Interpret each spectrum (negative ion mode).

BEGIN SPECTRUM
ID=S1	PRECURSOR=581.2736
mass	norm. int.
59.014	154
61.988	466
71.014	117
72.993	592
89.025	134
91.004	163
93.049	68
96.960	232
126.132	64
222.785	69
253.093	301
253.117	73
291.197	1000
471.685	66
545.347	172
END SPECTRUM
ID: Fragments with one fitting formula: 89.025 C3H5O3-, 72.993 C2HO3-, 71.014 C3H3O2-, 59.014 C2H3O2-. CE 27.5.

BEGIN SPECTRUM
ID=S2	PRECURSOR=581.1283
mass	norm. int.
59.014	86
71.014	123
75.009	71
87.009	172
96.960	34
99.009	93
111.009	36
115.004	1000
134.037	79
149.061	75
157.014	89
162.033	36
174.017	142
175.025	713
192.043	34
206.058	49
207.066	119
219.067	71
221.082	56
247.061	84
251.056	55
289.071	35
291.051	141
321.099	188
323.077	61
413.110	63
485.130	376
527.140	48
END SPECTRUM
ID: Fragments with one fitting formula: 157.014 C6H5O5-, 115.004 C4H3O4-, 99.009 C4H3O3-, 87.009 C3H3O3-, 75.009 C2H3O3-, 71.014 C3H3O2-, 59.014 C2H3O2-. CE 27.5.

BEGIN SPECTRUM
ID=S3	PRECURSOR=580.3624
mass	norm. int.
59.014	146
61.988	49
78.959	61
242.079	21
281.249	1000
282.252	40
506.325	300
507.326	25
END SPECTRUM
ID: A weak lead: LPC 18:1, C26H52NO7P, [M+CH3COO]-. CE 27.5.
Annotated peaks: 59.014 = C2H3O2- | 78.959 = O3P- | 281.249 = C18H33O2- | 506.325 = C25H49NO7P- (loss of C3H6O2)

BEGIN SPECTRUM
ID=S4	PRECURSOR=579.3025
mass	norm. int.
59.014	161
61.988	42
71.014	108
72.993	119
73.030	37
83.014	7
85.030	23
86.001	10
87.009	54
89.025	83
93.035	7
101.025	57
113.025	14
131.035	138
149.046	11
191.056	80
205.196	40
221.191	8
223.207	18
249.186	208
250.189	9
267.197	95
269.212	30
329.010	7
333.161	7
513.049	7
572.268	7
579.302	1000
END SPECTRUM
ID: Best ion formula, uncertain: C27H47O13-. CE 27.5.
Annotated peaks: 59.014 = C2H3O2- | 71.014 = C3H3O2- | 72.993 = C2HO3- | 73.030 = C3H5O2- | 85.030 = C4H5O2- | 87.009 = C3H3O3- | 89.025 = C3H5O3- | 101.025 = C4H5O3- | 113.025 = C5H5O3- | 131.035 = C5H7O4- | 149.046 = C5H9O5- | 191.056 = C7H11O6- | 205.196 = C15H25- | 223.207 = C15H27O- | 249.186 = C16H25O2- | 267.197 = C16H27O3- | 269.212 = C16H29O3- | 579.302 = C27H47O13- precursor

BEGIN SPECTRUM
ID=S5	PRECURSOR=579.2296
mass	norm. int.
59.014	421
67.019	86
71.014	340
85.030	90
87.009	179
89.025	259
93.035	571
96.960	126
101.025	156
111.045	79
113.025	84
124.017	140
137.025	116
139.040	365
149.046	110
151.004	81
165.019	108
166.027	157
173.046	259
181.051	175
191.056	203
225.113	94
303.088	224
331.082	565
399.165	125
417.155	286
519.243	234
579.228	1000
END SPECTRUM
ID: Ranked ion formulas (unconfirmed): C29H41O8P2- 0.13. Fragments with one fitting formula: 165.019 C8H5O4-, 149.046 C5H9O5-, 139.040 C7H7O3-, 113.025 C5H5O3-, 111.045 C6H7O2-, 101.025 C4H5O3-, 93.035 C6H5O-, 89.025 C3H5O3-, 87.009 C3H3O3-, 85.030 C4H5O2-, 71.014 C3H3O2-, 67.019 C4H3O-, 59.014 C2H3O2-. Often a marker: 93.035 (phenolate), 89.025 (lactate); isomers are possible. CE 27.5.

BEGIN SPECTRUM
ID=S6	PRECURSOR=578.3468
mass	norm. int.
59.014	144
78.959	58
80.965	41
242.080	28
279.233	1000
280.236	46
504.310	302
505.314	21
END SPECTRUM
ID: A weak lead: LPC 18:2, C26H50NO7P, [M+CH3COO]-. CE 27.5.
Annotated peaks: 59.014 = C2H3O2- | 78.959 = O3P- | 279.233 = C18H31O2- | 504.310 = C25H47NO7P- (loss of C3H6O2)

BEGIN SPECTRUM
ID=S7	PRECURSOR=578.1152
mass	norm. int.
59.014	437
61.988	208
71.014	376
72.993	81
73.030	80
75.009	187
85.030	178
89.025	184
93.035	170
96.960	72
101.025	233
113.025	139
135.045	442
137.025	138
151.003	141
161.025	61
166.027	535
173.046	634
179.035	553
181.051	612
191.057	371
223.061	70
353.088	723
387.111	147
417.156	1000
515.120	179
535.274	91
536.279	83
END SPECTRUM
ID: Fragments with one fitting formula: 173.046 C7H9O5-, 113.025 C5H5O3-, 101.025 C4H5O3-, 93.035 C6H5O-, 89.025 C3H5O3-, 85.030 C4H5O2-, 75.009 C2H3O3-, 73.030 C3H5O2-, 72.993 C2HO3-, 71.014 C3H3O2-, 59.014 C2H3O2-. Often a marker: 93.035 (phenolate), 89.025 (lactate); isomers are possible. CE 27.5.

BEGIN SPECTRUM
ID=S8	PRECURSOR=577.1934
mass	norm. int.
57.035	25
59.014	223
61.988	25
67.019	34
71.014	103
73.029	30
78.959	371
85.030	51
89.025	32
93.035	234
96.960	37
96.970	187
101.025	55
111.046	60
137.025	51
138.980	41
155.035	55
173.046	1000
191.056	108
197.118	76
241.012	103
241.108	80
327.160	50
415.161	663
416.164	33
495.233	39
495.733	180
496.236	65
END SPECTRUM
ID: Ion C28H33O13-, likely [M-H]- of C28H34O13; structure open. CE 27.5.
Annotated peaks: 59.014 = C2H3O2- | 71.014 = C3H3O2- | 85.030 = C4H5O2- | 93.035 = C6H5O- | 101.025 = C4H5O3- | 111.046 = C6H7O2- | 137.025 = C7H5O3- | 155.035 = C7H7O4- | 173.046 = C7H9O5- | 191.056 = C7H11O6- | 197.118 = C11H17O3- | 241.108 = C12H17O5- | 327.160 = C20H23O4- | 415.161 = C19H27O10-

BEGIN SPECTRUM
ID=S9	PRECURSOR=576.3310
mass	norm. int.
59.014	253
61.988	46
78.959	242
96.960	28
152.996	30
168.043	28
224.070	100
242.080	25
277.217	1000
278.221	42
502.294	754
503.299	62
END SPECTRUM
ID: Ion C28H51NO9P-, likely [M+CH3COO]- of C26H48NO7P; structure open. Class: Glycerophospholipids. CE 27.5.
Annotated peaks: 59.014 = C2H3O2- | 78.959 = O3P- | 224.070 = C7H15NO5P- | 277.217 = C18H29O2- | 502.294 = C25H45NO7P- (loss of C3H6O2)

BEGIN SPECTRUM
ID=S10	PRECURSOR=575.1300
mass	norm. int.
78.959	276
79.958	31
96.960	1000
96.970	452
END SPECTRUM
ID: Ranked ion formulas (unconfirmed): C31H28O7PS- 0.11. CE 27.5.

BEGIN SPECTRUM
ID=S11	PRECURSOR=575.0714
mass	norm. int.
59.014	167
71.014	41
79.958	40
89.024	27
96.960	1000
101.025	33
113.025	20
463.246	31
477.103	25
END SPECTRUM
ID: Reads as inorganic or metal-containing ion. CE 27.5.

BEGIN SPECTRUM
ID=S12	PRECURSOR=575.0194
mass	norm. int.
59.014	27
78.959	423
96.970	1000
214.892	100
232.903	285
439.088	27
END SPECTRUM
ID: Reads as inorganic or metal-containing ion. CE 27.5.

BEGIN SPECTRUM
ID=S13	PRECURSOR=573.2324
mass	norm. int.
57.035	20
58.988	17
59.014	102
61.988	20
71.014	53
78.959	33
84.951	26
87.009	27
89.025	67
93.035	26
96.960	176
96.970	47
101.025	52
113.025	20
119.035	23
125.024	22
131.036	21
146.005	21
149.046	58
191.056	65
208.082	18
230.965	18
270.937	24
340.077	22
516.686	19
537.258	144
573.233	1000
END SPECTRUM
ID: Fragments with one fitting formula: 149.046 C5H9O5-, 131.036 C5H7O4-, 125.024 C6H5O3-, 119.035 C4H7O4-, 113.025 C5H5O3-, 101.025 C4H5O3-, 93.035 C6H5O-, 89.025 C3H5O3-, 87.009 C3H3O3-, 71.014 C3H3O2-, 59.014 C2H3O2-, 57.035 C3H5O-. Often a marker: 89.025 (lactate); isomers are possible. CE 27.5.

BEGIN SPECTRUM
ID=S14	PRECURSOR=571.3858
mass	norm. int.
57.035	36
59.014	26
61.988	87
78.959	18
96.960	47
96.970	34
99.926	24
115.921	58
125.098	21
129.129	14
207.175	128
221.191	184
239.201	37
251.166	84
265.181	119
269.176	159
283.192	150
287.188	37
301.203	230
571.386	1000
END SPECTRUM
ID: Fragments with one fitting formula: 129.129 C8H17O-, 125.098 C8H13O-, 59.014 C2H3O2-, 57.035 C3H5O-. CE 27.5.

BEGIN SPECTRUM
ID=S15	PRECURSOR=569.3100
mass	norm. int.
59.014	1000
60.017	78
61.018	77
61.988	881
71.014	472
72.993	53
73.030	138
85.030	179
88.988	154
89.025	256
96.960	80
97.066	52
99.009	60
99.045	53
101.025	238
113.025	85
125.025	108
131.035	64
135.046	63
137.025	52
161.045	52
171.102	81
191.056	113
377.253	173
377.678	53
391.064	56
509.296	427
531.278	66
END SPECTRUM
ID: Fragments with one fitting formula: 125.025 C6H5O3-, 113.025 C5H5O3-, 101.025 C4H5O3-, 99.045 C5H7O2-, 99.009 C4H3O3-, 97.066 C6H9O-, 89.025 C3H5O3-, 85.030 C4H5O2-, 73.030 C3H5O2-, 72.993 C2HO3-, 71.014 C3H3O2-, 59.014 C2H3O2-. Often a marker: 89.025 (lactate); isomers are possible. CE 27.5.

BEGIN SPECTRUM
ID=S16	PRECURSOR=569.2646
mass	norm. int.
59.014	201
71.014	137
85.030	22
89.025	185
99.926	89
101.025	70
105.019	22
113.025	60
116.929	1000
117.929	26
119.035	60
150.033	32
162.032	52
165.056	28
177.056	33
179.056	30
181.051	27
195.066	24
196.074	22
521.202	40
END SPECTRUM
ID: Fragments with one fitting formula: 119.035 C4H7O4-, 113.025 C5H5O3-, 101.025 C4H5O3-, 89.025 C3H5O3-, 71.014 C3H3O2-, 59.014 C2H3O2-. Often a marker: 89.025 (lactate); isomers are possible. CE 27.5.

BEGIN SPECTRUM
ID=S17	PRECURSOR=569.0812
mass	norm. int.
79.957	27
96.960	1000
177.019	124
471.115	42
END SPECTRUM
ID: Reads as inorganic or metal-containing ion. CE 27.5.

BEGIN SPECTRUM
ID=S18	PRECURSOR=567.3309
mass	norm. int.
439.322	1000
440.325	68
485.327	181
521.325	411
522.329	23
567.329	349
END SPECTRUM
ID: Best ion formula, uncertain: C27H52O10P-. CE 27.5.

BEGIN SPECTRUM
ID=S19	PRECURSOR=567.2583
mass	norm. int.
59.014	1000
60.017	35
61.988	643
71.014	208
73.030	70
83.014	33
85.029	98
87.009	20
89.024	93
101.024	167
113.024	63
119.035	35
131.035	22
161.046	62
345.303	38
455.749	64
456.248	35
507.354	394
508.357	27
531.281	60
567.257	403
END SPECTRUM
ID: Fragments with one fitting formula: 161.046 C6H9O5-, 113.024 C5H5O3-, 101.024 C4H5O3-, 89.024 C3H5O3-, 85.029 C4H5O2-, 73.030 C3H5O2-, 71.014 C3H3O2-, 59.014 C2H3O2-. CE 27.5.

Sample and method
Organism listed for the study: Ilex latifolia
MS platform: Q Exactive
Study: Reference metabolome of Ilex latifolia, several tissues, redundant spectra removed
